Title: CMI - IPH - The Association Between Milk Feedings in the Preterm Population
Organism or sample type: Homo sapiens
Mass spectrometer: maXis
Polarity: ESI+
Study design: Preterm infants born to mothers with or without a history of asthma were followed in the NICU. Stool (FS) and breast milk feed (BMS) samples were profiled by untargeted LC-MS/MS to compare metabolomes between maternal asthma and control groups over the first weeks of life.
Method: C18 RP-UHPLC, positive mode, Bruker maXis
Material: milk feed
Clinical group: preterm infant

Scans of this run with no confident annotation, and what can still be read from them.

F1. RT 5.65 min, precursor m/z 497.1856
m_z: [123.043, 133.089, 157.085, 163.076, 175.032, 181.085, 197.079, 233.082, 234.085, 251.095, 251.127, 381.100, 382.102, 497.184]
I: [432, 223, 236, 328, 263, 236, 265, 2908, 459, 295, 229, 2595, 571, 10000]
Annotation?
C25H30NaO9+; most likely C25H30O9 as [M+Na]+. No structure assigned. This scan alone may not settle the call. Estimated probability 0.84.
Peaks: 497.184 C25H30NaO9+ precursor; 381.100 C19H18NaO7+; 251.095 C13H15O5+; 197.079 C8H14NaO4+; 163.076 C10H11O2+; 123.043 C5H8NaO2+

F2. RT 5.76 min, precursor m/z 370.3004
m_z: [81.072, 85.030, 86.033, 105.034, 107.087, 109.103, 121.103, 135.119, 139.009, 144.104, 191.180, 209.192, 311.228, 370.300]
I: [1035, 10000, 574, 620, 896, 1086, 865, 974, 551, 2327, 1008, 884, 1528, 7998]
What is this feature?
The ion is C21H40NO4+. This scan alone may not settle the call. Estimated probability 0.92.
Peaks: 370.300 C21H40NO4+ precursor; 209.192 C14H25O+; 191.180 C14H23+; 144.104 C7H14NO2+; 135.119 C10H15+; 121.103 C9H13+; 109.103 C8H13+; 107.087 C8H11+; 105.034 C7H5O+; 85.030 C4H5O2+; 81.072 C6H9+

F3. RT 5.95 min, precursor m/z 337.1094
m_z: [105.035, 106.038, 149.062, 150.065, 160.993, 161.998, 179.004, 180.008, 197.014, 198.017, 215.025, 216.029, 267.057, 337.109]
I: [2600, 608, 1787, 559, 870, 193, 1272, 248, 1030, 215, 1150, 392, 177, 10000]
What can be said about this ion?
Likely Diethylene glycol dibenzoate, O=C(OCCOCCOC(=O)c1ccccc1)c1ccccc1 (C18H18O5, [M+Na]+).

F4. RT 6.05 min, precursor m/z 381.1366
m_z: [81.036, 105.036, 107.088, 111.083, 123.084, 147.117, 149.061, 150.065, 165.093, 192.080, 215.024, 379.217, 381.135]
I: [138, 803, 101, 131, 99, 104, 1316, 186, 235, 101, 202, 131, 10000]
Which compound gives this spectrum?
Likely Triethylene glycol dibenzoate, O=C(OCCOCCOCCOC(=O)c1ccccc1)c1ccccc1 (C20H22O6, [M+Na]+). Class: Benzene and substituted derivatives. This scan alone may not settle the call. Estimated probability 0.83.
Candidates for C20H22O6 [M+Na]+, with the chance of each: Triethylene glycol dibenzoate, O=C(OCCOCCOCCOC(=O)c1ccccc1)c1ccccc1 (83%); not listed (17%)
Peaks: 381.135 C20H22NaO6+ precursor; 165.093 C10H13O2+; 149.061 C9H9O2+; 111.083 C7H11O+

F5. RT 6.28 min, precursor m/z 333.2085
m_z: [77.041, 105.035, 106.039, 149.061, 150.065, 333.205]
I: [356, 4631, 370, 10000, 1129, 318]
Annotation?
C18H30NaO4+; most likely C18H30O4 as [M+Na]+. No structure assigned. This ion alone may not settle the call. Estimated probability 0.74.
Peaks: 333.205 C18H30NaO4+ precursor; 149.061 C9H9O2+; 105.035 C7H5O+

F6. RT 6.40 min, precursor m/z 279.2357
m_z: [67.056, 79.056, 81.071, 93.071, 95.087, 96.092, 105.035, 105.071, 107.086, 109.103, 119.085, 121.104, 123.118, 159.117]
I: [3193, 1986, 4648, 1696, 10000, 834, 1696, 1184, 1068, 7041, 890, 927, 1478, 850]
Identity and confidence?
Probably FA 18:3, C18H30O2, as [M+H]+. Estimated probability 0.79.
Peaks: 123.118 C9H15+; 119.085 C9H11+; 109.103 C8H13+; 107.086 C8H11+; 105.071 C8H9+; 105.035 C7H5O+; 95.087 C7H11+; 93.071 C7H9+; 81.071 C6H9+; 79.056 C6H7+; 67.056 C5H7+

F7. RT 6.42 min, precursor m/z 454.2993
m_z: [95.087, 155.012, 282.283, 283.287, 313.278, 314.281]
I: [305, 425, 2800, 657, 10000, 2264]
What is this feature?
Probably LPE 16:0, C21H44NO7P, as [M+H]+. Estimated probability 0.84.
Peaks: 313.278 C19H37O3+; 282.283 C18H36NO+

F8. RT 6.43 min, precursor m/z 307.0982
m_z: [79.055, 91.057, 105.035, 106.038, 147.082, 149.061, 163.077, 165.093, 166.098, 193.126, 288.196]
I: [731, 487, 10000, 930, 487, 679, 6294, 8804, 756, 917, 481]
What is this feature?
Likely CC(COC(=O)c1ccccc1)OC(=O)c1ccccc1 (C17H16O4, [M+Na]+). Estimated probability 0.73.
Candidates for C17H16O4 [M+Na]+, with the chance of each: CC(COC(=O)c1ccccc1)OC(=O)c1ccccc1 (73%); not listed (27%)
Peaks: 165.093 C10H13O2+; 163.077 C10H11O2+; 149.061 C9H9O2+; 147.082 C10H11O+; 105.035 C7H5O+ benzoyl; 79.055 C6H7+

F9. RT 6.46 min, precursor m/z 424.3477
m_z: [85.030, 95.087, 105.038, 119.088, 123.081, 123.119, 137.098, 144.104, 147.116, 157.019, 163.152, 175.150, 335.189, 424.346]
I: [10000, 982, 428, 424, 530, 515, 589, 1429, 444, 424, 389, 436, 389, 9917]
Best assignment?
The ion is C25H46NO4+. This scan alone may not settle the call. Estimated probability 0.97.
Peaks: 424.346 C25H46NO4+ precursor; 175.150 C13H19+; 144.104 C7H14NO2+; 137.098 C9H13O+; 123.119 C9H15+; 123.081 C8H11O+; 119.088 C9H11+; 95.087 C7H11+; 85.030 C4H5O2+

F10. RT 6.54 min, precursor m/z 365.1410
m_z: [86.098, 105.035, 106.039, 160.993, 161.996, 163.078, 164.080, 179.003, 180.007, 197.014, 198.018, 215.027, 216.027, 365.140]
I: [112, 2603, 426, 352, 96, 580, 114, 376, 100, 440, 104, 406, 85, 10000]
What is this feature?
[M+Na]+ of C20H22O5; probably Di(propylene glycol) dibenzoate, CC(COCC(C)OC(=O)c1ccccc1)OC(=O)c1ccccc1 or a near isomer. This scan alone may not settle the call. Estimated probability 0.75.
Candidates for C20H22O5 [M+Na]+, with the chance of each: Di(propylene glycol) dibenzoate, CC(COCC(C)OC(=O)c1ccccc1)OC(=O)c1ccccc1 (45%); 2-(2-benzoyloxypropoxy)propyl benzoate, CC(COC(=O)c1ccccc1)OCC(C)OC(=O)c1ccccc1 (13%); 2-(1-benzoyloxypropan-2-yloxy)propyl benzoate, CC(COC(=O)c1ccccc1)OC(C)COC(=O)c1ccccc1 (6%); not listed (36%)
Peaks: 365.140 C20H22NaO5+ precursor; 163.078 C10H11O2+; 105.035 C7H5O+

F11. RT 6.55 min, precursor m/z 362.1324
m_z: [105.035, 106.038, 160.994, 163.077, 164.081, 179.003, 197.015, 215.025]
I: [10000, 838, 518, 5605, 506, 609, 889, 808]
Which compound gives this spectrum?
No formula scored well. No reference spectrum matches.

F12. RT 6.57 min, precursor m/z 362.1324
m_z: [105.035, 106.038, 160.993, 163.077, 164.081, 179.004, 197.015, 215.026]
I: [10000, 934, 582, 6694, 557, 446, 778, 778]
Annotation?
No formula scored well. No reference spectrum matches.

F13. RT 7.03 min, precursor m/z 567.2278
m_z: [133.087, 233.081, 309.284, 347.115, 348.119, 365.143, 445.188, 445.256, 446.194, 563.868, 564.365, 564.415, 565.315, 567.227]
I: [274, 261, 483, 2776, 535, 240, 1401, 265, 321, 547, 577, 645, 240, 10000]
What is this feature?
Ion formula probably C29H36NaO10+. This scan alone may not settle the call. Estimated probability 0.87.
Peaks: 567.227 C29H36NaO10+ precursor; 133.087 C6H13O3+

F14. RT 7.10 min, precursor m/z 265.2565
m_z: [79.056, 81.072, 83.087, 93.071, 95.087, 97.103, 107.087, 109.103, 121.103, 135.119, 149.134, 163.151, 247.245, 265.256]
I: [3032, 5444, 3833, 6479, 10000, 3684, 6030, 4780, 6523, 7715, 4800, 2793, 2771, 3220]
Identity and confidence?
The ion is C18H33O+. This scan alone may not settle the call. Estimated probability 0.92.
Peaks: 265.256 C18H33O+ precursor; 247.245 C18H31+ (H2O lost); 163.151 C12H19+; 149.134 C11H17+; 135.119 C10H15+; 121.103 C9H13+; 109.103 C8H13+; 107.087 C8H11+; 97.103 C7H13+; 95.087 C7H11+; 93.071 C7H9+; 83.087 C6H11+; 81.072 C6H9+; 79.056 C6H7+

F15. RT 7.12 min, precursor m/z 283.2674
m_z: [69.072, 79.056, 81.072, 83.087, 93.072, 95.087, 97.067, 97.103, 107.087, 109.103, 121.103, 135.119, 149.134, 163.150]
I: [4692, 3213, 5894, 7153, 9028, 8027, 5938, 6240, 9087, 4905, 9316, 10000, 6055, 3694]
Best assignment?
C18H35O2+; most likely C18H34O2 as [M+H]+. No structure assigned. Estimated probability 0.86.
Peaks: 149.134 C11H17+; 135.119 C10H15+; 121.103 C9H13+; 109.103 C8H13+; 107.087 C8H11+; 97.103 C7H13+; 97.067 C6H9O+; 95.087 C7H11+; 93.072 C7H9+; 83.087 C6H11+; 81.072 C6H9+; 79.056 C6H7+; 69.072 C5H9+

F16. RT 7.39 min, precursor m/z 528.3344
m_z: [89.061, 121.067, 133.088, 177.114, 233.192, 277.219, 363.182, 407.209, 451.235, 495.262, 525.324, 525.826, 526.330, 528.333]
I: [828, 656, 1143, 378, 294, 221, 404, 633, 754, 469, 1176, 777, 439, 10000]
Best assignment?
By mass alone: 89.061 C4H9O2+. Often a marker: 89.061 (polyethylene glycol unit); isomers are possible. No formula scored well. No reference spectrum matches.

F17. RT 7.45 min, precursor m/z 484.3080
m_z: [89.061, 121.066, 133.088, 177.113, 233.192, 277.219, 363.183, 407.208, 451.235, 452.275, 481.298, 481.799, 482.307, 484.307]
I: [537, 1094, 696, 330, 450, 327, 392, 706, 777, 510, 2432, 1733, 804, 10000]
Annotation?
By mass alone: 89.061 C4H9O2+. Often a marker: 89.061 (polyethylene glycol unit); isomers are possible. No formula scored well. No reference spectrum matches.

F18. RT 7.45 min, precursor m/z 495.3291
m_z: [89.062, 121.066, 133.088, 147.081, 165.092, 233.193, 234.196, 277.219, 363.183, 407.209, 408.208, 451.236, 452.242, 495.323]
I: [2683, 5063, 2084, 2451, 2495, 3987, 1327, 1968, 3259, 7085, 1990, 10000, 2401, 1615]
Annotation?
Ion formula probably C28H47O7+. The call may need more than this one scan.

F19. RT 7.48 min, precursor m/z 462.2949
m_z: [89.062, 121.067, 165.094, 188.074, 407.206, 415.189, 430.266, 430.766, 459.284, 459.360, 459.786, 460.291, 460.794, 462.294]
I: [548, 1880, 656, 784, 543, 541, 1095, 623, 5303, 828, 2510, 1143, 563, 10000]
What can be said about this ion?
Losses from the precursor: CH4O to 430.266. By mass alone: 89.062 C4H9O2+. No formula scored well. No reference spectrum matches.

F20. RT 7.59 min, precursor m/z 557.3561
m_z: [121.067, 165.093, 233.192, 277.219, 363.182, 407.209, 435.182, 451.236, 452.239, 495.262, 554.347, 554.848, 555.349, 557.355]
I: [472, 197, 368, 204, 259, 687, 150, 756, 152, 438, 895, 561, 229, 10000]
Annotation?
No formula scored well. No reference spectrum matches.

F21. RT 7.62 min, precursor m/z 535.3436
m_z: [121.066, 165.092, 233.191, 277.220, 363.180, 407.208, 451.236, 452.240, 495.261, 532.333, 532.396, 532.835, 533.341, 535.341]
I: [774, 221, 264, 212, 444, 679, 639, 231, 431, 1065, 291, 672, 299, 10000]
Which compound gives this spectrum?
No formula scored well. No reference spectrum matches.

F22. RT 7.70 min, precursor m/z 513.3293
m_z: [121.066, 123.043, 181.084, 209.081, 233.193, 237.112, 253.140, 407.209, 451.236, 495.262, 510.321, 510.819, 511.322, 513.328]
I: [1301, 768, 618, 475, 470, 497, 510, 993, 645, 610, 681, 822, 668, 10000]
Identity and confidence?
No formula scored well. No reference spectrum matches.

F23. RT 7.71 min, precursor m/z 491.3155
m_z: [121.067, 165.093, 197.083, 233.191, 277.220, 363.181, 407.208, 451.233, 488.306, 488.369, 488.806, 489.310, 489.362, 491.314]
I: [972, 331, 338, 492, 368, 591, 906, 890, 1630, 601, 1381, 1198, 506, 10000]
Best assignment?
No formula scored well. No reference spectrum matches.

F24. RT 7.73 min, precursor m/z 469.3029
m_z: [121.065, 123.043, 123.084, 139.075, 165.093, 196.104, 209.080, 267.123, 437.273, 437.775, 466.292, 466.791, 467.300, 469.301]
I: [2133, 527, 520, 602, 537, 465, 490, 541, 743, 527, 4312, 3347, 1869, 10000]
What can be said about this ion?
Losses from the precursor: CH4O to 437.273. No formula scored well. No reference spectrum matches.

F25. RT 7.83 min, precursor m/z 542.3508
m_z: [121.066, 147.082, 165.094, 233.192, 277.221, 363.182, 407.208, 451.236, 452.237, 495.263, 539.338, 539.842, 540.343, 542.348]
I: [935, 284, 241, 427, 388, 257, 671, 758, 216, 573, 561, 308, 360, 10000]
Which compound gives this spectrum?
No formula scored well. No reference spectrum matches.

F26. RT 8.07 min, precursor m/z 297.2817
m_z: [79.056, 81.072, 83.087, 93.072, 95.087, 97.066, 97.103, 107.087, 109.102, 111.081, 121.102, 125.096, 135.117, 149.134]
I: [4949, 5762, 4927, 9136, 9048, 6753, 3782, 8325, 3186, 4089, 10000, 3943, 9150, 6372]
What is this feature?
C19H37O2+; most likely C19H36O2 as [M+H]+. No structure assigned. Estimated probability 0.82.
Peaks: 149.134 C11H17+; 135.117 C10H15+; 125.096 C8H13O+; 121.102 C9H13+; 111.081 C7H11O+; 109.102 C8H13+; 107.087 C8H11+; 97.103 C7H13+; 97.066 C6H9O+; 95.087 C7H11+; 93.072 C7H9+; 83.087 C6H11+; 81.072 C6H9+; 79.056 C6H7+

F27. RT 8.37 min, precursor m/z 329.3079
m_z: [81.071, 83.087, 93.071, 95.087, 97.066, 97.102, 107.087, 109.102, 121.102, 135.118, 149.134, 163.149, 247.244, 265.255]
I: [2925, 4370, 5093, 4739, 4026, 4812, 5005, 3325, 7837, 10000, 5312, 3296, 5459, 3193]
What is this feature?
Tentatively ethyl 9-hydroxyoctadecanoate, CCCCCCCCCC(O)CCCCCCCC(=O)OCC or a related isomer (C20H40O3, [M+H]+). Estimated probability 0.51.
Candidates for C20H40O3 [M+H]+, with the chance of each: ethyl 18-hydroxyoctadecanoate, CCOC(=O)CCCCCCCCCCCCCCCCCO (7%); ethyl 12-hydroxyoctadecanoate, CCCCCCC(O)CCCCCCCCCCC(=O)OCC (5%); ethyl 10-hydroxyoctadecanoate, CCCCCCCCC(O)CCCCCCCCC(=O)OCC (3%); ethyl 9-hydroxyoctadecanoate, CCCCCCCCCC(O)CCCCCCCC(=O)OCC (3%); not listed (82%)
Peaks: 265.255 C18H33O+ (C2H8O2 lost); 247.244 C18H31+ (C2H10O3 lost); 163.149 C12H19+; 149.134 C11H17+; 135.118 C10H15+; 121.102 C9H13+; 109.102 C8H13+; 107.087 C8H11+; 97.102 C7H13+; 97.066 C6H9O+; 95.087 C7H11+; 93.071 C7H9+; 83.087 C6H11+; 81.071 C6H9+

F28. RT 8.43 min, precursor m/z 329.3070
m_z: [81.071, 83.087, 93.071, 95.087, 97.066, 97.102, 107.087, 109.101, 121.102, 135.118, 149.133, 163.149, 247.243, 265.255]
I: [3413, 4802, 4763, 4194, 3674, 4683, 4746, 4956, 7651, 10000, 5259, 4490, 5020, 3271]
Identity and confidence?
Tentatively ethyl 9-hydroxyoctadecanoate, CCCCCCCCCC(O)CCCCCCCC(=O)OCC or a related isomer (C20H40O3, [M+H]+). Estimated probability 0.51.
Candidates for C20H40O3 [M+H]+, with the chance of each: ethyl 18-hydroxyoctadecanoate, CCOC(=O)CCCCCCCCCCCCCCCCCO (7%); ethyl 12-hydroxyoctadecanoate, CCCCCCC(O)CCCCCCCCCCC(=O)OCC (5%); ethyl 10-hydroxyoctadecanoate, CCCCCCCCC(O)CCCCCCCCC(=O)OCC (3%); ethyl 9-hydroxyoctadecanoate, CCCCCCCCCC(O)CCCCCCCC(=O)OCC (3%); not listed (82%)
Peaks: 265.255 C18H33O+ (C2H8O2 lost); 247.243 C18H31+ (C2H10O3 lost); 163.149 C12H19+; 149.133 C11H17+; 135.118 C10H15+; 121.102 C9H13+; 109.101 C8H13+; 107.087 C8H11+; 97.102 C7H13+; 97.066 C6H9O+; 95.087 C7H11+; 93.071 C7H9+; 83.087 C6H11+; 81.071 C6H9+

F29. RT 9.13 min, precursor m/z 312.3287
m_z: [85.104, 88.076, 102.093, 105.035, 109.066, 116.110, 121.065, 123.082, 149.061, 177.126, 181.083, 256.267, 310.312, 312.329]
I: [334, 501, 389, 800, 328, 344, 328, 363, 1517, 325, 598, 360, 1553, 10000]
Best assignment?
C20H42NO+; most likely C20H41NO as [M+H]+. No structure assigned.
